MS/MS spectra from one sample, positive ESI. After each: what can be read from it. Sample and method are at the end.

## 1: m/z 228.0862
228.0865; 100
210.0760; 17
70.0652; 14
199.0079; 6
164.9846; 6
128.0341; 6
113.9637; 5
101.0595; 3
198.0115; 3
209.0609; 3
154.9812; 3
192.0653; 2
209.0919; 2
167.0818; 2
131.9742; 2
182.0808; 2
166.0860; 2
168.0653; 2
Losses from the precursor: H2O to 210.0760, 2 H2O to 192.0653, CH2O2 to 182.0808, C2H4O2 to 168.0653. The ion is C10H14NO5+. A better scan would help confirm this. Estimated probability 0.97. It comes off at 132 s.

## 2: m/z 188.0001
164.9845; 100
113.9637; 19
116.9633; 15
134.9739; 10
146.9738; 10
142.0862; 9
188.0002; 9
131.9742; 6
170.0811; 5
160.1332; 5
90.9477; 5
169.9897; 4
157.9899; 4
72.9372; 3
Likely inorganic or metal-containing ion. Estimated probability 0.80. It comes off at 143 s.

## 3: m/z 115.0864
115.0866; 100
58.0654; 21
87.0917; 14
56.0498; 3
Losses from the precursor: CO to 87.0917. [M+H]+ of C5H10N2O; best candidate, uncertain: 1,3-Dimethyl-2-imidazolidinone, CN1CCN(C)C1=O. Estimated probability 0.68. It comes off at 137 s.
Ranked candidates for C5H10N2O [M+H]+: 1,3-Dimethyl-2-imidazolidinone, CN1CCN(C)C1=O (68%) | 1-methylpiperazin-2-one, CN1CCNCC1=O (7%) | none of these (25%)

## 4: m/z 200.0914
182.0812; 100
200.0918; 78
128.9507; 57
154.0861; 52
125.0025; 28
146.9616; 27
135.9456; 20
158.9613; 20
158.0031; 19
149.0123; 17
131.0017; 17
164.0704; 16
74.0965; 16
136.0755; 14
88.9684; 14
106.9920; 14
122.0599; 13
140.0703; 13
Losses from the precursor: H2O to 182.0812, 2 H2O to 164.0704, CH2O2 to 154.0861, CH2O2 + H2O to 136.0755. The ion is C9H14NO4+. It comes off at 144 s.

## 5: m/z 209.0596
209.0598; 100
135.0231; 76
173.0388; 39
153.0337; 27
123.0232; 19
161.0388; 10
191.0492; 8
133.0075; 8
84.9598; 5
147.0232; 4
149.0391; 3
Losses from the precursor: H2O to 191.0492, 2 H2O to 173.0388. Formula candidates: C14H9O2+, score 0.84. It comes off at 145 s.

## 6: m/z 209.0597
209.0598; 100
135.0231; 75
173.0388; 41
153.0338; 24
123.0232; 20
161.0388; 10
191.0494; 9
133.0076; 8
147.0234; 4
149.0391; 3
Losses from the precursor: H2O to 191.0494, 2 H2O to 173.0388. Formula candidates: C14H9O2+, score 0.84. It comes off at 134 s.

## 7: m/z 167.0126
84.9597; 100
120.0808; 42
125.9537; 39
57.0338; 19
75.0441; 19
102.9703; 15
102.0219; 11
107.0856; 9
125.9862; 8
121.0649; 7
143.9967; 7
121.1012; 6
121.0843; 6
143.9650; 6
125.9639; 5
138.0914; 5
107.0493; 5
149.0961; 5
Reads as calcium adduct ion (CaC5H7N2O2+). A better scan would help confirm this. Estimated probability 0.84. It comes off at 144 s.

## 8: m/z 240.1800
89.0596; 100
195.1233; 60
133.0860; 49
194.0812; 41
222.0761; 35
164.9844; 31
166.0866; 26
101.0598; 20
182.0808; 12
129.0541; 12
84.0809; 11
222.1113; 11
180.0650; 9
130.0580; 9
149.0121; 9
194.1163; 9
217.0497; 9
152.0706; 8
Losses from the precursor: C2H7N to 195.1233. The ion is C10H26NO5+. A better scan would help confirm this. It comes off at 139 s.

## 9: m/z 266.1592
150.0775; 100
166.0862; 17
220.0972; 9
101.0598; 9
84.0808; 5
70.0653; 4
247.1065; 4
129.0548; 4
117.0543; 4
By mass alone: 150.0775 C6H8N5+, 101.0598 C5H9O2+. It comes off at 135 s.

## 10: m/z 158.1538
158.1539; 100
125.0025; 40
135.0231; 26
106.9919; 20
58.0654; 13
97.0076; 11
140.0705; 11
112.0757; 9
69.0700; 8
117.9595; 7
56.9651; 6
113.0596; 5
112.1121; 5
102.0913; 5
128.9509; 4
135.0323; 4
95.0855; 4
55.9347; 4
Losses from the precursor: C2H6O to 112.1121, C4H8 to 102.0913. Tentative composition C9H20NO+. A better scan would help confirm this. It comes off at 133 s.

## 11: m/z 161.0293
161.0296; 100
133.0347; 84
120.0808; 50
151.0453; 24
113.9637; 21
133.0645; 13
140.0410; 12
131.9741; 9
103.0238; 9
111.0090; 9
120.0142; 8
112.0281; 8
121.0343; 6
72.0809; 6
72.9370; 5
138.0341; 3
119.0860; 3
Losses from the precursor: CO to 133.0347. It comes off at 135 s.

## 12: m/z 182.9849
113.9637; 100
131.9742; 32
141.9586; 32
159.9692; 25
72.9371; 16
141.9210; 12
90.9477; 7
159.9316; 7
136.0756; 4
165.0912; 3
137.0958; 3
Likely inorganic or metal-containing ion. Estimated probability 0.80. It comes off at 138 s.

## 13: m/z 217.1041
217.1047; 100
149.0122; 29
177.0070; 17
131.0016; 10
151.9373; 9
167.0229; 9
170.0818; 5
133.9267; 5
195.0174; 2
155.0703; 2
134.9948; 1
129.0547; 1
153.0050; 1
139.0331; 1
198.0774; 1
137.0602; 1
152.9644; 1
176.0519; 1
Tentative composition C8H18NaO5+. Another ion of the same compound would help confirm this. It comes off at 139 s.

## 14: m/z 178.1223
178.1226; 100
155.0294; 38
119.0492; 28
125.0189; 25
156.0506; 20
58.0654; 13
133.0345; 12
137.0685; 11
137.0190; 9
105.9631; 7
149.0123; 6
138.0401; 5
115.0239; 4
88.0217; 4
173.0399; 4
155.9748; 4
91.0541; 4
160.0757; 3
Losses from the precursor: C3H9N to 119.0492. Tentative composition C11H16NO+. It comes off at 144 s.

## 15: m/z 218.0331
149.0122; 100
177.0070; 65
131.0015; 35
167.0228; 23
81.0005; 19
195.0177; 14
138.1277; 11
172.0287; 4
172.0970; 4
Likely metal adduct ion. Estimated probability 0.84. It comes off at 136 s.

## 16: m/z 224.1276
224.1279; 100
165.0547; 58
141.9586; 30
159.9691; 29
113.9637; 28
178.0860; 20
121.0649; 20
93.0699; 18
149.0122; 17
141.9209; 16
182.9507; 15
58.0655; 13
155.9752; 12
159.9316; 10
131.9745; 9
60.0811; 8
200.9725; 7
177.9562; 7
Losses from the precursor: C2H6O to 178.0860, C3H9N to 165.0547. The ion is C12H18NO3+. A better scan would help confirm this. It comes off at 138 s.

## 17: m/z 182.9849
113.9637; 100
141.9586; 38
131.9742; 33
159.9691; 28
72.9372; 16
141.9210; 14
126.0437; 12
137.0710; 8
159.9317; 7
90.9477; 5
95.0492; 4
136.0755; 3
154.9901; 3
Likely inorganic or metal-containing ion. Estimated probability 0.80. It comes off at 144 s.

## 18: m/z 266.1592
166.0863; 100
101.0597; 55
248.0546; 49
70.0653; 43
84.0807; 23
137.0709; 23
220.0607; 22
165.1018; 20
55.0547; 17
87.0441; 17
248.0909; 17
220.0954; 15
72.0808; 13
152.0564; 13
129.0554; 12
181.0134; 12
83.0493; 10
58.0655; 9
Tentative composition C11H24NO6+. Another ion of the same compound would help confirm this. Estimated probability 0.57. It comes off at 141 s.

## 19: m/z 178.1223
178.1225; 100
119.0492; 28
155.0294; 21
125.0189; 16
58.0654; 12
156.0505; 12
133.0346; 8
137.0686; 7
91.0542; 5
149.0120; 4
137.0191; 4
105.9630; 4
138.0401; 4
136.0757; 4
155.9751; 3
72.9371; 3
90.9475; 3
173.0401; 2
Losses from the precursor: C3H6 to 136.0757, C3H9N to 119.0492. Tentative composition C11H16NO+. It comes off at 138 s.

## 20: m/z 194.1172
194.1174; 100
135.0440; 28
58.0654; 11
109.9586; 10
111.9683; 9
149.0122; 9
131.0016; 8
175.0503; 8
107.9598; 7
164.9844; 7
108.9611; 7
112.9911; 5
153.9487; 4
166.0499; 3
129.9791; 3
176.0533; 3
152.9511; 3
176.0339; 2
Losses from the precursor: C3H9N to 135.0440. C11H16NO2+; most likely C11H15NO2 as [M+H]+. No structure assigned. It comes off at 136 s.

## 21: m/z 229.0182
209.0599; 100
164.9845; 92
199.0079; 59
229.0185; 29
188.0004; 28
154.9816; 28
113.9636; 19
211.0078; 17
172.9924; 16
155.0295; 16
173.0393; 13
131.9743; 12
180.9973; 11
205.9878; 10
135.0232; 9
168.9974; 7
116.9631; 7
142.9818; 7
Reads as iron adduct ion (FeC5H17O4S+). A better scan would help confirm this. Estimated probability 0.87. It comes off at 141 s.

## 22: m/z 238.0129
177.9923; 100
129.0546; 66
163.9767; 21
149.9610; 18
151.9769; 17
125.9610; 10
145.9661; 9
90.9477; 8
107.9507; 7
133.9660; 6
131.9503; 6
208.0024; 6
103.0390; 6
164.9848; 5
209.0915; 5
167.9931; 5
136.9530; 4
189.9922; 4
Likely inorganic or metal-containing ion. Estimated probability 0.80. It comes off at 142 s.

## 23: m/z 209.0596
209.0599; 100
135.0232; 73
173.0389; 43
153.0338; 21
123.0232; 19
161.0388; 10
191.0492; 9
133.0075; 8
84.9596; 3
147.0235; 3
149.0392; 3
Reads as calcium adduct ion (CaC8H13N2O2+). A better scan would help confirm this. Estimated probability 0.81. It comes off at 139 s.

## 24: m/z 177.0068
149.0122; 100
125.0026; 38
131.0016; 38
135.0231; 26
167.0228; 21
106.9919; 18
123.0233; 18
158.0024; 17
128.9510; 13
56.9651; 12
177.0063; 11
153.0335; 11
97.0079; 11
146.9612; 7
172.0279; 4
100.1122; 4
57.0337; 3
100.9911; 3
Reads as calcium adduct ion (CaC5H8NO2Na+). Estimated probability 0.93. It comes off at 146 s.

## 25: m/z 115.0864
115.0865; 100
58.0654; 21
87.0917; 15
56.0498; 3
Losses from the precursor: CO to 87.0917. [M+H]+ of C5H10N2O; best candidate, uncertain: 1,3-Dimethyl-2-imidazolidinone, CN1CCN(C)C1=O. Estimated probability 0.68. It comes off at 142 s.
Ranked candidates for C5H10N2O [M+H]+: 1,3-Dimethyl-2-imidazolidinone, CN1CCN(C)C1=O (68%) | 1-methylpiperazin-2-one, CN1CCNCC1=O (7%) | none of these (25%)

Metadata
Organism or sample type: Equus quagga boehmi
Instrument: Q Exactive
Study design: Fecal samples from 101 individuals of 25 zoo mammal species were profiled by untargeted LC-MS/MS, together with digested food samples and blanks. The study asks whether differences in gut microbiome composition between host species translate into differences in metabolome, and how host phylogeny, diet and gut morphology relate to it.
Material: feces
Method: LC-MS/MS, Q Exactive, DDA
Extract: 50% methanol
Project: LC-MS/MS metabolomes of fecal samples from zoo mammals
Tags: Feces
